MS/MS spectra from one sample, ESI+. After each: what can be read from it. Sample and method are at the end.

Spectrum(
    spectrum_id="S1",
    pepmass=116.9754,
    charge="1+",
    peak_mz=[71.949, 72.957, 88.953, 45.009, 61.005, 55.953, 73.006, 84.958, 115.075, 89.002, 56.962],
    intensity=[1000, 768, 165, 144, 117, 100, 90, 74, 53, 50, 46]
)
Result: Reads as inorganic or metal-containing ion.

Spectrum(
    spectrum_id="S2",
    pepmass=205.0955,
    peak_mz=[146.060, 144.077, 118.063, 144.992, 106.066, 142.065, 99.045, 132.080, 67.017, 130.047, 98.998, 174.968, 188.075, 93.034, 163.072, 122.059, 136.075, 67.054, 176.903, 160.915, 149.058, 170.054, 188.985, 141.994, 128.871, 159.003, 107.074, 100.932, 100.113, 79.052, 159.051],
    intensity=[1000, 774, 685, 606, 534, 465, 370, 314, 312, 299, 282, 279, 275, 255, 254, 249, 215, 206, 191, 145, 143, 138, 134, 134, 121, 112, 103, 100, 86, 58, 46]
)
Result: Small ions: 142.065 C10H8N+, 99.045 C5H7O2+, 93.034 C6H5O+, 67.054 C5H7+.

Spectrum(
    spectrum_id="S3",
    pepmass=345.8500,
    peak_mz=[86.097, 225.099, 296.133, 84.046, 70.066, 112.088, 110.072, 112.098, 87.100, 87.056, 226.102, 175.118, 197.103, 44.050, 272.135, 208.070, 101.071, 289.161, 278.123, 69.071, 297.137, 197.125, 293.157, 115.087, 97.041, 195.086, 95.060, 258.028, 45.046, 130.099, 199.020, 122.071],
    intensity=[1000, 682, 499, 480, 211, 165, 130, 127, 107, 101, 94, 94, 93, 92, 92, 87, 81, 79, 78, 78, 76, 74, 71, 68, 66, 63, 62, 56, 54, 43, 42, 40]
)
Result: Small ions: 115.087 C5H11N2O+, 101.071 C4H9N2O+, 95.060 C5H7N2+, 87.056 C3H7N2O+, 86.097 C5H12N+, 70.066 C4H8N+.

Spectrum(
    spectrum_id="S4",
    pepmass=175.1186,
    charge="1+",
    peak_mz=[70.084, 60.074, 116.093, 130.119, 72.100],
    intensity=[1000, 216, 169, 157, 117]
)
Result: The ion is C6H15N4O2+. A better scan would help confirm this. Some main peaks are unassigned, so the spectrum may be mixed.

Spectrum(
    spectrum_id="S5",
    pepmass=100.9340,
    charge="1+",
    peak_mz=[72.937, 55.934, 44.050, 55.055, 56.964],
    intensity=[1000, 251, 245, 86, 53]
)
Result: Not annotated.

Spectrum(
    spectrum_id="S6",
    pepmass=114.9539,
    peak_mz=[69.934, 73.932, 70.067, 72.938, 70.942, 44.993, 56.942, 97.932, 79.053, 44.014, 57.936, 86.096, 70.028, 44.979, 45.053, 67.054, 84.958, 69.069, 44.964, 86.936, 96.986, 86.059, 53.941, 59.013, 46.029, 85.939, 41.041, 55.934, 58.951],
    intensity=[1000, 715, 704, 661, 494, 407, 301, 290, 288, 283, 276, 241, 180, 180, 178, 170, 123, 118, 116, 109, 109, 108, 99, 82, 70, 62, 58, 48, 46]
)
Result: No confident match or formula.

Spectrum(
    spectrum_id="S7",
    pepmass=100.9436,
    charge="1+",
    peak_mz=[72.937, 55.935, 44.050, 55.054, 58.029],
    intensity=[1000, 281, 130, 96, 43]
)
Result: Not annotated.

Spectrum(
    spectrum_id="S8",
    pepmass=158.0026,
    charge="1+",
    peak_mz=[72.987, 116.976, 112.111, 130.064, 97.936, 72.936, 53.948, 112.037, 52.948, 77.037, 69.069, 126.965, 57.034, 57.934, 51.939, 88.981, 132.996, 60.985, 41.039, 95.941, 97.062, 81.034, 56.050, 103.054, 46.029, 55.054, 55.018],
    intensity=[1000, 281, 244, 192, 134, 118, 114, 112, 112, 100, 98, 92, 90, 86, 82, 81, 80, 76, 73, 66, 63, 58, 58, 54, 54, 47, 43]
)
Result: Small ions: 81.034 C5H5O+, 41.039 C3H5+.

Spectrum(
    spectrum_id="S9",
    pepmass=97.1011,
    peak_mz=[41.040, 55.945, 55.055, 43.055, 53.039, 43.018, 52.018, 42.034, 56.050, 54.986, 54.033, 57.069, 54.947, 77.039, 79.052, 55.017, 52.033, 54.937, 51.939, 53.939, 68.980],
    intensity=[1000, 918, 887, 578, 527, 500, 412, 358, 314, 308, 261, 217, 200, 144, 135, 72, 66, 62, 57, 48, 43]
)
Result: Precursor loses C3H6 to 55.055. Small ions: 57.069 C4H9+, 55.055 C4H7+, 43.055 C3H7+.

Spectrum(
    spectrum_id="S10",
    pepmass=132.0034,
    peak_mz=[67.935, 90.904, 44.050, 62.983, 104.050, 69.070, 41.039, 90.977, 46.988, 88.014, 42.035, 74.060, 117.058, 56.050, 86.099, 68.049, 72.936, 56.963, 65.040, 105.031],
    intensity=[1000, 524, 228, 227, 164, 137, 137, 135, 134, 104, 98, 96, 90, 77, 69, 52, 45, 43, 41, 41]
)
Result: Reads as inorganic or metal-containing ion. A better scan would help confirm this.

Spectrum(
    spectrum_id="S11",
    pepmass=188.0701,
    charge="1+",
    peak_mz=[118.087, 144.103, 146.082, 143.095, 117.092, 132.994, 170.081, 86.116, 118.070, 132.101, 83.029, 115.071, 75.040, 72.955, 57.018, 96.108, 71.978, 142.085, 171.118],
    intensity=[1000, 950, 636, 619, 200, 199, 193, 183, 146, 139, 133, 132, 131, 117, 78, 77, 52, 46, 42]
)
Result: No annotation.

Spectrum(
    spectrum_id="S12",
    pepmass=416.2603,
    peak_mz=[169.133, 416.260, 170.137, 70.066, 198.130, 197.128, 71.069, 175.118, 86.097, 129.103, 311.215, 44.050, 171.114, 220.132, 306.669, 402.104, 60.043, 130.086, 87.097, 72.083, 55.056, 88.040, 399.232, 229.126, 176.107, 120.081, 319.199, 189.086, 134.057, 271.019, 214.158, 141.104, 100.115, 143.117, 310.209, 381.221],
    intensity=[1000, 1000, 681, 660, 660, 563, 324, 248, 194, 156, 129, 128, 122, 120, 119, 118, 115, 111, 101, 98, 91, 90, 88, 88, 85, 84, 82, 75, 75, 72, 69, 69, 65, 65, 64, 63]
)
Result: Small ions: 130.086 C6H12NO2+, 120.081 C8H10N+, 88.040 C3H6NO2+, 86.097 C5H12N+, 60.043 C2H6NO+, 44.050 C2H6N+.

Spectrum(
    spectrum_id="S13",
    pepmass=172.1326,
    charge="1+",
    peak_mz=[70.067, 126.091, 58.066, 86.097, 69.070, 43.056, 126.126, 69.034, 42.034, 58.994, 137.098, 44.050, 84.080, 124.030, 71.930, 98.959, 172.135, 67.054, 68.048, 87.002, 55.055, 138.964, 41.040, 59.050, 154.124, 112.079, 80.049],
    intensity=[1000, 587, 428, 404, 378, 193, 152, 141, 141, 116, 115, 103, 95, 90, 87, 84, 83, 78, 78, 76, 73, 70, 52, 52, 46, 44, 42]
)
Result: C9H18NO2+; most likely C9H17NO2 as [M+H]+. No structure assigned.

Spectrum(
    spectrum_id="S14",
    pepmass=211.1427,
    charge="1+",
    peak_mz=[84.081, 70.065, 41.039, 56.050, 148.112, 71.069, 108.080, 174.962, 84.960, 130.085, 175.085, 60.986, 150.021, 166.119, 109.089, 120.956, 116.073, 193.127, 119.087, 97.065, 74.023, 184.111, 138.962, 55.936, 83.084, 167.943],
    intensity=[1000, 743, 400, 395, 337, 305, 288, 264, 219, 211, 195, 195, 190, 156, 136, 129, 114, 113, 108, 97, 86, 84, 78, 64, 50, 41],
    ion=["C5H10N+ (loss of C6H9NO2)", "C4H8N+ (loss of C7H11NO2)", "C3H5+ (loss of C8H14N2O2)", "C3H6N+ (loss of C8H13NO2)", "C10H14N+ (loss of CH5NO2)", "", "", "", "", "C6H12NO2+ (loss of C5H7N)", "", "", "", "", "", "", "", "", "", "C6H9O+ (loss of C5H10N2O)", "C2H4NO2+ (loss of C9H15N)", "", "", "", "C6H11+ (loss of C5H8N2O2)", ""]
)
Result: Tentative composition C11H19N2O2+.

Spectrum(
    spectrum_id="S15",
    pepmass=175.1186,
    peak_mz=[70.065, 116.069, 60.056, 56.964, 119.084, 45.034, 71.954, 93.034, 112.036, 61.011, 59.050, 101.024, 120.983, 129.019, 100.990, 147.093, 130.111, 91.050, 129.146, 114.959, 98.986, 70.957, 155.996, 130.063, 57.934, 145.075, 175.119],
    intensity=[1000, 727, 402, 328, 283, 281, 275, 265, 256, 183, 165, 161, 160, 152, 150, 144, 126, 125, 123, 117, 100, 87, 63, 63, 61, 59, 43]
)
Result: [M+H]+ of C6H14N4O2; best candidate, uncertain: Arginine, NC(N)=NCCCC(N)C(=O)O.

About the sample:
Species: Homo sapiens
Acquired on: 6545 Q-TOF LC/MS
Study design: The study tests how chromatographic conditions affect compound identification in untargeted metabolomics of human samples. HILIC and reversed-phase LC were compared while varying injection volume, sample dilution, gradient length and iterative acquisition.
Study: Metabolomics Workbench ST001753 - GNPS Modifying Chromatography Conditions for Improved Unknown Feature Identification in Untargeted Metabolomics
Tags: GNPS
